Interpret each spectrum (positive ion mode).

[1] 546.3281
229.1519 ... 1.00 <C11H21N2O3+>
191.1151 ... 0.43
219.1096 ... 0.29
120.0783 ... 0.22
230.1557 ... 0.13
86.0948 ... 0.12 <C5H12N+>
159.0887 ... 0.11
201.1218 ... 0.09 <C9H17N2O3+>
136.0720 ... 0.09
185.1243 ... 0.08
157.1314 ... 0.07 <C8H17N2O+>
192.1165 ... 0.07
183.1457 ... 0.06
229.1159 ... 0.06 <C10H17N2O4+>
185.0883 ... 0.05
220.1134 ... 0.05
247.1239 ... 0.04
70.0642 ... 0.04 <C4H8N+>
110.0676 ... 0.04
187.0729 ... 0.04
237.1199 ... 0.03
197.1230 ... 0.03
Annotation: Ion C28H44N5O6+, likely [M+H]+ of C28H43N5O6; structure open. (p = 0.86). Eluted at 3.8 min.

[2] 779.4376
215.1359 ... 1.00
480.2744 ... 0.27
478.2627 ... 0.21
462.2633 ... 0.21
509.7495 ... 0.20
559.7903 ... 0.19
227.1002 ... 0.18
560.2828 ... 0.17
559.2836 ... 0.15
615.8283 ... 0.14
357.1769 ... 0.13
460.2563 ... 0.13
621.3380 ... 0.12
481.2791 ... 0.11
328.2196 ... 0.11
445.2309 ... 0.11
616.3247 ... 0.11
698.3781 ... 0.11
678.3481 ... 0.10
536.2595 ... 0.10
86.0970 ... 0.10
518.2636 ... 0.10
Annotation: No annotation. Eluted at 4.1 min.

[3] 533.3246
518.2244 ... 1.00
126.0193 ... 0.86
148.0013 ... 0.71
480.2768 ... 0.53 <C26H42NO5S+ (2 H2O + NH3 lost)>
462.2668 ... 0.48 <C26H40NO4S+ (H9NO3 lost)>
337.2500 ... 0.47
355.2608 ... 0.47
519.2263 ... 0.28
502.2588 ... 0.24
463.2686 ... 0.21
481.2811 ... 0.19
159.1151 ... 0.19 <C12H15+>
161.1313 ... 0.18 <C12H17+>
338.2531 ... 0.17
319.2417 ... 0.17
500.2125 ... 0.15
520.2288 ... 0.14
520.2657 ... 0.12
175.1425 ... 0.11 <C8H19N2O2+>
208.0604 ... 0.11 <C7H14NO4S+>
498.2927 ... 0.11
484.2403 ... 0.10
Annotation: The ion is C26H49N2O7S+. Class: Steroids and steroid derivatives. (p = 0.99). Eluted at 4.0 min.

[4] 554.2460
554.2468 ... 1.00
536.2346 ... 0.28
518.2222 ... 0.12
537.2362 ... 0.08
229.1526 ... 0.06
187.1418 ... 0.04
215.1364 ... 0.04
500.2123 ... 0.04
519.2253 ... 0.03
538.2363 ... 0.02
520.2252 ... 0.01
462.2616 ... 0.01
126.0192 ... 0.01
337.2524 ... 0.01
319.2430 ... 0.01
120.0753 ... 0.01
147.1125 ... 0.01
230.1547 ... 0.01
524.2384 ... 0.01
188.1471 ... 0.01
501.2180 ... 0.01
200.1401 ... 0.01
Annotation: Neutral losses: H2O to 536.2346, 2 H2O to 518.2222, 3 H2O to 500.2123. Formula candidates: C27H37N3NaO8+ 0.44; C27H35F3N3O6+ 0.11. Eluted at 3.9 min.

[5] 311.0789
156.0743 ... 1.00 <C6H10N3O2+>
108.0421 ... 0.35
156.0090 ... 0.34
245.1021 ... 0.14 <C12H13N4O2+ (H2O2S lost)>
173.0563 ... 0.14
311.0789 ... 0.13 <C12H15N4O4S+ (precursor)>
218.0204 ... 0.12 <C6H8N3O4S+ (C6H7N lost)>
154.0591 ... 0.12 <C6H8N3O2+>
92.0471 ... 0.11
155.0671 ... 0.07
157.0752 ... 0.07
230.0762 ... 0.07
127.0472 ... 0.06
141.0513 ... 0.04
140.0388 ... 0.03
109.0454 ... 0.03
157.0469 ... 0.02
246.0989 ... 0.02
170.0544 ... 0.02
157.0096 ... 0.02
Annotation: Likely Sulfadimethoxine, COc1cc(NS(=O)(=O)c2ccc(N)cc2)nc(OC)n1 (C12H14N4O4S, [M+H]+). (p = 0.79). Eluted at 3.9 min.
Ranked candidates for C12H14N4O4S [M+H]+: Sulfadimethoxine, COc1cc(NS(=O)(=O)c2ccc(N)cc2)nc(OC)n1 (0.79) | sulphamoprine, COc1cc(OC)nc(NS(=O)(=O)c2ccc(N)cc2)n1 (0.09) | Sulfadoxine, COc1ncnc(NS(=O)(=O)c2ccc(N)cc2)c1OC (0.05) | other (0.07)

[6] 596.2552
462.2663 ... 1.00
337.2507 ... 0.45
463.2695 ... 0.30
319.2400 ... 0.13
338.2538 ... 0.12
126.0194 ... 0.12
227.1412 ... 0.11 <C16H19O+>
208.0615 ... 0.10 <C7H14NO4S+>
464.2667 ... 0.08 <C22H42NO7S+>
480.2756 ... 0.07
209.1296 ... 0.05 <C16H17+>
213.1614 ... 0.05 <C16H21+>
199.1454 ... 0.05 <C15H19+>
241.1917 ... 0.04 <C18H25+>
227.1769 ... 0.04
320.2431 ... 0.04
352.1560 ... 0.03
159.1136 ... 0.02
295.2395 ... 0.02
481.2794 ... 0.02
211.1450 ... 0.02
225.1617 ... 0.02
Annotation: Tentatively 3-Sulfocholyltaurine, CC(CCC(=O)NCCS(=O)(=O)O)C1CCC2C3C(O)CC4CC(OS(=O)(=O)O)CCC4(C)C3CC(O)C12C or a related isomer (C26H45NO10S2, [M+H]+). (p = 0.53). Eluted at 3.8 min.
Ranked candidates for C26H45NO10S2 [M+H]+: 3-Sulfocholyltaurine, CC(CCC(=O)NCCS(=O)(=O)O)C1CCC2C3C(O)CC4CC(OS(=O)(=O)O)CCC4(C)C3CC(O)C12C (0.40) | CC(CCC(=O)NCCS(=O)(=O)O)C1CCC2C3C(OS(=O)(=O)O)CC4CC(O)CCC4(C)C3CC(O)C12C (0.13) | CC(CCC(=O)NCCS(=O)(=O)O)C1CCC2C3C(OS(=O)(=O)O)C(O)C4CC(O)CCC4(C)C3CCC12C (0.06) | other (0.41)

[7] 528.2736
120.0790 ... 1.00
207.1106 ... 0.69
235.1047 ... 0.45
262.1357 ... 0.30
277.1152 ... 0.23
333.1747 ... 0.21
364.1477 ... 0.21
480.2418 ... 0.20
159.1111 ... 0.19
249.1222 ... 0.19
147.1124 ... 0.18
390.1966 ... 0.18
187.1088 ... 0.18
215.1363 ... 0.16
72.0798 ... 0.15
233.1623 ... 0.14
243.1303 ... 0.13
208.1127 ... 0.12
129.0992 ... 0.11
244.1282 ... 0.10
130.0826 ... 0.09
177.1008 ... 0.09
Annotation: Fragments with one fitting formula: 72.0798 C4H10N+. Eluted at 3.8 min.

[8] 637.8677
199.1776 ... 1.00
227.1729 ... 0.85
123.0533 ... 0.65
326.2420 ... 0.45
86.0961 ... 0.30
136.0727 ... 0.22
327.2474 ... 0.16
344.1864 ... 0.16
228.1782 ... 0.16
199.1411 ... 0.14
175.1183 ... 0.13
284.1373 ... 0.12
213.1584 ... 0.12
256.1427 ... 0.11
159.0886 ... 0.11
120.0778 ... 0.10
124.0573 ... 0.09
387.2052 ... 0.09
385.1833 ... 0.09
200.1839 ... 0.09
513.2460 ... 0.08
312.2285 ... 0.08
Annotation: Fragments with one fitting formula: 86.0961 C5H12N+. Possible markers: 86.0961 (leucine or isoleucine immonium). Eluted at 4.0 min.

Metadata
Species: Mus musculus
Instrument: impact
Study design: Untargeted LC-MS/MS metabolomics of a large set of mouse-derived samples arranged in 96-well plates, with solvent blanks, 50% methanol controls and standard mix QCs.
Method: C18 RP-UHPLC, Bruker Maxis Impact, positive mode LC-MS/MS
